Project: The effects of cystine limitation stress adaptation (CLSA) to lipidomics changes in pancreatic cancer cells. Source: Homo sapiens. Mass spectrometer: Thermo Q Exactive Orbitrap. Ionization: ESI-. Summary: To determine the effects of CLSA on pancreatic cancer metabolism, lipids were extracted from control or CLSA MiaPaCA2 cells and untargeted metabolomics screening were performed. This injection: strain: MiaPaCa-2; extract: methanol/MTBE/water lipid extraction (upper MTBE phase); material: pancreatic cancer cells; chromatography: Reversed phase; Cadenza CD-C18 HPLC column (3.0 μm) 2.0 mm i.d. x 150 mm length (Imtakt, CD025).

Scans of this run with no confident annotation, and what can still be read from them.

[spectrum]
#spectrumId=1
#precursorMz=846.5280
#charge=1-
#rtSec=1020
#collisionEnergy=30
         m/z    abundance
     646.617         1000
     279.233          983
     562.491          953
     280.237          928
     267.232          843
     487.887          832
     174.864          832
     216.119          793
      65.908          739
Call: Ion formula probably C47H77NO10P-. Much of the strong signal is not assigned to this ion.

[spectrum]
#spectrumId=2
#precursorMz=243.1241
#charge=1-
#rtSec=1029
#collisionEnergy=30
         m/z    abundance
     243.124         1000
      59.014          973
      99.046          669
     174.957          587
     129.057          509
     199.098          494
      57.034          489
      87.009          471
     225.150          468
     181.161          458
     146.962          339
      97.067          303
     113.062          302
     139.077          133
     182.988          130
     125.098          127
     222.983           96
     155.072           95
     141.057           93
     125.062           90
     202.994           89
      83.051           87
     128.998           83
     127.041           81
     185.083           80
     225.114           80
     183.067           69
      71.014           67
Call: Ion formula probably C12H19O5-. Estimated probability 0.72. The spectrum may be mixed.
Peak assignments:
57.034: C3H5O- (loss of C9H14O4)
59.014: C2H3O2- (loss of C10H16O3)
71.014: C3H3O2- (loss of C9H16O3)
83.051: C5H7O- (loss of C7H12O4)
87.009: C3H3O3- (loss of C9H16O2)
97.067: C6H9O- (loss of C6H10O4)
99.046: C5H7O2- (loss of C7H12O3)
113.062: C6H9O2- (loss of C6H10O3)
125.062: C7H9O2- (loss of C5H10O3)
125.098: C8H13O- (loss of C4H6O4)
129.057: C6H9O3- (loss of C6H10O2)
139.077: C8H11O2- (loss of C4H8O3)
141.057: C7H9O3- (loss of C5H10O2)
155.072: C8H11O3- (loss of C4H8O2)
183.067: C9H11O4- (loss of C3H8O)
185.083: C9H13O4- (loss of C3H6O)
199.098: C10H15O4- (loss of C2H4O)
225.114: C12H17O4- (loss of H2O)
243.124: precursor

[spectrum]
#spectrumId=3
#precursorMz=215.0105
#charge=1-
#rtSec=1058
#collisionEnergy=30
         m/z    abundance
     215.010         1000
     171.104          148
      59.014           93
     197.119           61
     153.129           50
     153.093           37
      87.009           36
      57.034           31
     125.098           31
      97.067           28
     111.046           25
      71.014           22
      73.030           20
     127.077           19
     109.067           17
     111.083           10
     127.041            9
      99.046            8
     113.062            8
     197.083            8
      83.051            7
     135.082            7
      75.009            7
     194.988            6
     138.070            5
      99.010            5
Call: Low-mass fragments fit 87.009 C3H3O3-, 73.030 C3H5O2-, 71.014 C3H3O2-, 59.014 C2H3O2-, 57.034 C3H5O-. The spectrum may be mixed.

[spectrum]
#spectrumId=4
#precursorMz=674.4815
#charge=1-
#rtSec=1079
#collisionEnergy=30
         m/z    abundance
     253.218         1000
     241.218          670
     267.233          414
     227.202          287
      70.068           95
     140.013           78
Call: Tentative formulas, best first: C43H64NO5-, score 0.09.

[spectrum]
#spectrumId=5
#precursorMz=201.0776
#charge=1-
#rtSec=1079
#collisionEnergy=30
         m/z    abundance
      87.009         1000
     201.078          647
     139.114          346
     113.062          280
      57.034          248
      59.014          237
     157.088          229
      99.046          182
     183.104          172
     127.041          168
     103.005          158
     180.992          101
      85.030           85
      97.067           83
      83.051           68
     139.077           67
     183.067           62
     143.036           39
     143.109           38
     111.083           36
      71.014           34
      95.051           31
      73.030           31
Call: Ion formula probably C9H13O5-. Estimated probability 0.85.
Peak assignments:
57.034: C3H5O- (loss of C6H8O4)
59.014: C2H3O2- (loss of C7H10O3)
83.051: C5H7O- (loss of C4H6O4)
85.030: C4H5O2- (loss of C5H8O3)
87.009: C3H3O3- (loss of C6H10O2)
97.067: C6H9O- (loss of C3H4O4)
103.005: C3H3O4- (loss of C6H10O)
127.041: C6H7O3- (loss of C3H6O2)
139.077: C8H11O2- (loss of CH2O3)
157.088: C8H13O3- (loss of CO2)
183.067: C9H11O4- (loss of H2O)
201.078: precursor

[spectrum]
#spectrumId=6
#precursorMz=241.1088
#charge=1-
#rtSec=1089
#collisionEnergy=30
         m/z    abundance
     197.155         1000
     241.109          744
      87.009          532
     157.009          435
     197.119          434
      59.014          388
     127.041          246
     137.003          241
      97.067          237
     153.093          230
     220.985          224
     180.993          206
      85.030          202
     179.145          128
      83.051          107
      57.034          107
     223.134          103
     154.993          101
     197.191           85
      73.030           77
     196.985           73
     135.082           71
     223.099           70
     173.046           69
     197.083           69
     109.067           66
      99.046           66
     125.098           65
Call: Ion formula probably C12H17O5-. The call may need more than this one scan. Estimated probability 0.56. The spectrum may be mixed.
Peak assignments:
57.034: C3H5O- (loss of C9H12O4)
59.014: C2H3O2- (loss of C10H14O3)
73.030: C3H5O2- (loss of C9H12O3)
83.051: C5H7O- (loss of C7H10O4)
85.030: C4H5O2- (loss of C8H12O3)
87.009: C3H3O3- (loss of C9H14O2)
97.067: C6H9O- (loss of C6H8O4)
109.067: C7H9O- (loss of C5H8O4)
125.098: C8H13O- (loss of C4H4O4)
127.041: C6H7O3- (loss of C6H10O2)
135.082: C9H11O- (loss of C3H6O4)
153.093: C9H13O2- (loss of C3H4O3)
173.046: C7H9O5- (loss of C5H8)
197.083: C10H13O4- (loss of C2H4O)
197.119: C11H17O3- (loss of CO2)
241.109: precursor

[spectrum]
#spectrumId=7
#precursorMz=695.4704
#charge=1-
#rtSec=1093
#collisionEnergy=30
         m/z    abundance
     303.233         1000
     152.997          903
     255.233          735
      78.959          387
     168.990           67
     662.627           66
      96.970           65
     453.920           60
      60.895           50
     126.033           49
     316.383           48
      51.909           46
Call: A weak lead: PA 36:4, C39H69O8P, [M-H]-. Estimated probability 0.66.
Peak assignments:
78.959: O3P-
96.970: H2O4P-
152.997: C3H6O5P-
255.233: C16H31O2-
303.233: C20H31O2-

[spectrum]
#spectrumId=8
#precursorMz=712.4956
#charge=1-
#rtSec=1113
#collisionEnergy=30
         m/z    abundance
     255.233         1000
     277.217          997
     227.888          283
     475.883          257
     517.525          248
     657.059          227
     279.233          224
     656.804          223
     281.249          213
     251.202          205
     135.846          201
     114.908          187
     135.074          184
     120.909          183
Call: Tentative formulas, best first: C46H66NO5-, score 0.52; C39H71NO8P-, score 0.10. Under C46H66NO5-: fragment formulas: 281.249 C18H33O2-, 279.233 C18H31O2-, 277.217 C18H29O2-, 255.233 C16H31O2-, 251.202 C16H27O2-.

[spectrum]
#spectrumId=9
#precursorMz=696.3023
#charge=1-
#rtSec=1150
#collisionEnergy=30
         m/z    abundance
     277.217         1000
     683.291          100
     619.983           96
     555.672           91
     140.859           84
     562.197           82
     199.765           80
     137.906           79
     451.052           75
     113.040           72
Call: Tentative formulas, best first: C30H51NO15P-, score 0.10. Low-mass fragments fit 113.040 C9H5-.

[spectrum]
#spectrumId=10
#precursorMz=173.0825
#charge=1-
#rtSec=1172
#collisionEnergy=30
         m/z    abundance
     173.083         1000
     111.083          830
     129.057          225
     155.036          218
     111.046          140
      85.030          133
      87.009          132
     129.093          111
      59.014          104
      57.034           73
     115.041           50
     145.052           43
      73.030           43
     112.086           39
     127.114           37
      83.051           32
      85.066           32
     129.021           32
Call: Neutral losses: CO2 to 129.093. Low-mass fragments fit 87.009 C3H3O3-, 85.030 C4H5O2-, 73.030 C3H5O2-, 59.014 C2H3O2-, 57.034 C3H5O-.

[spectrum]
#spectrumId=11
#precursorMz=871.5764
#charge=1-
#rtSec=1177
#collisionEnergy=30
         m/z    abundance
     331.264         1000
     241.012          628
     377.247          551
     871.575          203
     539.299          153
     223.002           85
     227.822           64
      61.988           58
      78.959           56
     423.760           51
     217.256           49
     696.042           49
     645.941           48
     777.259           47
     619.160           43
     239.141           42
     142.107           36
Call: A weak lead: PI O-38:4, C47H85O12P, [M-H]-. Estimated probability 0.62.
Peak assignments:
78.959: O3P-
223.002: C6H8O7P-
239.141: C10H24O4P-
241.012: C6H10O8P-
331.264: C22H35O2-
377.247: C19H38O5P-
539.299: C25H48O10P-
871.575: precursor

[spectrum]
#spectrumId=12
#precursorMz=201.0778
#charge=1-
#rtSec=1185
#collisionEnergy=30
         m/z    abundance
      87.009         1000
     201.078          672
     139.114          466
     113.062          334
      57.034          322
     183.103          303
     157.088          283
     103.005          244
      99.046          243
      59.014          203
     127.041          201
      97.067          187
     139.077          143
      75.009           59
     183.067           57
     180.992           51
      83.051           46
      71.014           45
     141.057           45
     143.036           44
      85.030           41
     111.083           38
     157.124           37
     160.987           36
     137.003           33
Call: Ion formula probably C9H13O5-. Estimated probability 0.85.
Peak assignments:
57.034: C3H5O- (loss of C6H8O4)
59.014: C2H3O2- (loss of C7H10O3)
71.014: C3H3O2- (loss of C6H10O3)
75.009: C2H3O3- (loss of C7H10O2)
83.051: C5H7O- (loss of C4H6O4)
85.030: C4H5O2- (loss of C5H8O3)
87.009: C3H3O3- (loss of C6H10O2)
97.067: C6H9O- (loss of C3H4O4)
113.062: C6H9O2- (loss of C3H4O3)
139.077: C8H11O2- (loss of CH2O3)
141.057: C7H9O3- (loss of C2H4O2)
143.036: C6H7O4- (loss of C3H6O)
157.088: C8H13O3- (loss of CO2)
183.067: C9H11O4- (loss of H2O)
201.078: precursor

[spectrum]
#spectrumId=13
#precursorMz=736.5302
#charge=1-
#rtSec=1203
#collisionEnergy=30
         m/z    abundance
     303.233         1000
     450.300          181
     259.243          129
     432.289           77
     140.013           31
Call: Ion formula probably C42H75NO7P-.
Peak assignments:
259.243: C19H31-
303.233: C20H31O2-
432.289: C22H43NO5P-
450.300: C22H45NO6P-

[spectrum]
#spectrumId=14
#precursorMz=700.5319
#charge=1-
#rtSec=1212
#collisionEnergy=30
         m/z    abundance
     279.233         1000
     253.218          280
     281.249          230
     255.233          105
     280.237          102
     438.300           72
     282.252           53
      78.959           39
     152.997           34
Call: Ion C39H75NO7P-, likely [M-H]- of C39H76NO7P; structure open. Estimated probability 0.94.
Peak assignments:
253.218: C16H29O2-
255.233: C16H31O2-
279.233: C18H31O2-
281.249: C18H33O2-
438.300: C21H45NO6P-

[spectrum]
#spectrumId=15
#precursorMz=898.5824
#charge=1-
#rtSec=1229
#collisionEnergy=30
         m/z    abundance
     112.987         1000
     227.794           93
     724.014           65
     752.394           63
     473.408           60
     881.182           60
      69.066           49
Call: Ion formula probably C48H85NO12P-.

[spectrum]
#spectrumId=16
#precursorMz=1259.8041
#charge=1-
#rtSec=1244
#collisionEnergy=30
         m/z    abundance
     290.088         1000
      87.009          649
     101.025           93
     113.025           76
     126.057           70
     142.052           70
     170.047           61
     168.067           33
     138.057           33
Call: Low-mass fragments fit 142.052 C6H8NO3-, 87.009 C3H3O3-.

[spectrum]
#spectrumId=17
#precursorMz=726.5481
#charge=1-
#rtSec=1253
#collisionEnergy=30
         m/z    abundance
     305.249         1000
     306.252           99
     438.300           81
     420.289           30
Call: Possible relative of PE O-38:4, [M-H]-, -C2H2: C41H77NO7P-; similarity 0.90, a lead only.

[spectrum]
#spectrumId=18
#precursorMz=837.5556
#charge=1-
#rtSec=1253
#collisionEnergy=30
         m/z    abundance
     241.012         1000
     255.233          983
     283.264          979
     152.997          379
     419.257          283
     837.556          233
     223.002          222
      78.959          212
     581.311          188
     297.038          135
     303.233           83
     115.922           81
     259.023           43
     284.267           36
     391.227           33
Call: A weak lead: PI 34:0, C43H83O13P, [M-H]-. Estimated probability 0.59.
Peak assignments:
78.959: O3P-
152.997: C3H6O5P-
223.002: C6H8O7P-
241.012: C6H10O8P-
255.233: C16H31O2-
259.023: C6H12O9P-
283.264: C18H35O2-
297.038: C9H14O9P-
303.233: C20H31O2-
419.257: C21H40O6P-
581.311: C27H50O11P-
837.556: precursor

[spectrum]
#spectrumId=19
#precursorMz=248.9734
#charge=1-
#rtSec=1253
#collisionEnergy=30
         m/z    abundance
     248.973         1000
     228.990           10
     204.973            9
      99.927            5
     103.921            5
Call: Reads as inorganic or metal-containing ion. Estimated probability 0.65.
